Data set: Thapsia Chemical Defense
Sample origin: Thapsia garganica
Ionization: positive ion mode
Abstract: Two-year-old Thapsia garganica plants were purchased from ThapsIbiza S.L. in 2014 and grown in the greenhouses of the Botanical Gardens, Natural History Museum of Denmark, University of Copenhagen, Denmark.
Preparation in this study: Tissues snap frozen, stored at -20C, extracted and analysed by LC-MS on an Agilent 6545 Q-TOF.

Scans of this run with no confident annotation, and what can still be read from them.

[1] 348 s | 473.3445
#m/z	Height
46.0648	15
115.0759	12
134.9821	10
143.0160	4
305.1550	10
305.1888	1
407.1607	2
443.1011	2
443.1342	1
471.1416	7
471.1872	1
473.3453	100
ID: Small ions: 115.0759 C6H11O2+, 46.0648 C2H8N+.

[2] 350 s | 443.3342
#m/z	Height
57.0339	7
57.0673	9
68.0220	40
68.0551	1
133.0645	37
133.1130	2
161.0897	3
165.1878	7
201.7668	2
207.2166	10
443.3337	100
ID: Best ion formula, uncertain: C23H48NaO6+. A better scan would help confirm this.
Peak formulas, by exact mass: 443.3337: precursor; 133.0645: C9H9O+; 57.0339: C3H5O+
Ranked candidates for C23H48O6 [M+Na]+: 2-[2-[2-[2-(2-tridecoxyethoxy)ethoxy]ethoxy]ethoxy]ethanol, CCCCCCCCCCCCCOCCOCCOCCOCCOCCO: 18%; something else: 82%

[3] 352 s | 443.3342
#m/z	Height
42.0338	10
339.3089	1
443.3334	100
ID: Best ion formula, uncertain: C23H48NaO6+. A better scan would help confirm this.

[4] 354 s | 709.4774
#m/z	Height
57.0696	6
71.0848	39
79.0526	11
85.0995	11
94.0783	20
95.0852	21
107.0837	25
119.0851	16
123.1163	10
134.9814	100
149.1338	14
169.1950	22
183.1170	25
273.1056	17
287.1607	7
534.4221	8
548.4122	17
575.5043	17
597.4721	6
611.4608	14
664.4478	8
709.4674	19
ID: [M+Na]+ of C38H71O8P; a weak lead is CCCCCC=CCC=CCCCCCCCC(=O)OC(COC(=O)CCCCCCCCCCCCCCC)COP(=O)(O)OC or something close to it.
Peak formulas, by exact mass: 709.4674: precursor; 575.5043: C37H67O4+; 183.1170: C14H15+; 169.1950: C12H25+; 134.9814: CH5NaO4P+; 123.1163: C9H15+; 119.0851: C9H11+; 95.0852: C7H11+; 71.0848: C5H11+; 57.0696: C4H9+
Ranked candidates for C38H71O8P [M+Na]+: CCCCCC=CCC=CCCCCCCCC(=O)OC(COC(=O)CCCCCCCCCCCCCCC)COP(=O)(O)OC: 5%; CCCC=CCCCCCCCC(=O)OCC(COP(=O)(O)OC)OC(=O)CCCCCCCCCC=CCCCCCCCCC: 5%; CCCC=CCC=CCCCCCCCC(=O)OC(COC(=O)CCCCCCCCCCCCCCCCC)COP(=O)(O)OC: 5%; CCCCCC=CCC=CCCCCCCCCCC(=O)OC(COC(=O)CCCCCCCCCCCCC)COP(=O)(O)OC: 5%; CCCCCC=CCC=CCCCCCCCCCCCC(=O)OC(COC(=O)CCCCCCCCCCC)COP(=O)(O)OC: 5%; something else: 75%

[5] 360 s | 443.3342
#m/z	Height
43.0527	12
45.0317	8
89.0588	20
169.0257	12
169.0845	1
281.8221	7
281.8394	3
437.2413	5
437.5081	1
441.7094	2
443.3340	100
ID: Best ion formula, uncertain: C23H48NaO6+. A better scan would help confirm this.

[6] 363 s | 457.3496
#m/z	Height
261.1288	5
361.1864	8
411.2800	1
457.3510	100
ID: Best ion formula, uncertain: C24H50NaO6+. A better scan would help confirm this.

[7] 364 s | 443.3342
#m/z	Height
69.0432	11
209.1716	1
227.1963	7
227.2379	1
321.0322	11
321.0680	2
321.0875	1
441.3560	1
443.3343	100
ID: Best ion formula, uncertain: C23H48NaO6+. A better scan would help confirm this.

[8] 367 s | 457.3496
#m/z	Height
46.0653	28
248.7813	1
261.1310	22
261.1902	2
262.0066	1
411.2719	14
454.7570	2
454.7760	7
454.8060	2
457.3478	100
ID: Best ion formula, uncertain: C24H50NaO6+. A better scan would help confirm this.

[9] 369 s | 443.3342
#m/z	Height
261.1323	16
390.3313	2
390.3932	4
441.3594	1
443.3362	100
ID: Best ion formula, uncertain: C23H48NaO6+. A better scan would help confirm this.

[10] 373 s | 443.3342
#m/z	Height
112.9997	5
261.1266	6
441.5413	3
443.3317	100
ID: Best ion formula, uncertain: C23H48NaO6+. A better scan would help confirm this.

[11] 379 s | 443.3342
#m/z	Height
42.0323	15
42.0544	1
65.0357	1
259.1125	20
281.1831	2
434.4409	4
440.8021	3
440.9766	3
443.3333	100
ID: Best ion formula, uncertain: C23H48NaO6+. A better scan would help confirm this.

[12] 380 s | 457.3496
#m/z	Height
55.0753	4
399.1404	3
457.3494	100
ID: Best ion formula, uncertain: C24H50NaO6+. A better scan would help confirm this.

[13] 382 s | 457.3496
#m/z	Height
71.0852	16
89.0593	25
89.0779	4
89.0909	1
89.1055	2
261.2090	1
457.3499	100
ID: C24H50NaO6+; most likely C24H50O6 as [M+Na]+. No structure assigned. A better scan would help confirm this.
Peak formulas, by exact mass: 457.3499: precursor; 71.0852: C5H11+
Ranked candidates for C24H50O6 [M+Na]+: CCCCCCCCCCCCCCOCCOCCOCCOCCOCCO: 39%; CCCCCCCCCCCCC(OCCOCCOCCOCCO)C(C)(C)O: 3%; something else: 58%

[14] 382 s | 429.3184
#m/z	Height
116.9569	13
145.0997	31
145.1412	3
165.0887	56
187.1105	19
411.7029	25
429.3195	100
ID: Best ion formula, uncertain: C22H46NaO6+. A better scan would help confirm this.
Peak formulas, by exact mass: 429.3195: precursor; 145.0997: C11H13+

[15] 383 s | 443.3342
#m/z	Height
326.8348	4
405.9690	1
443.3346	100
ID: Best ion formula, uncertain: C23H48NaO6+. A better scan would help confirm this.
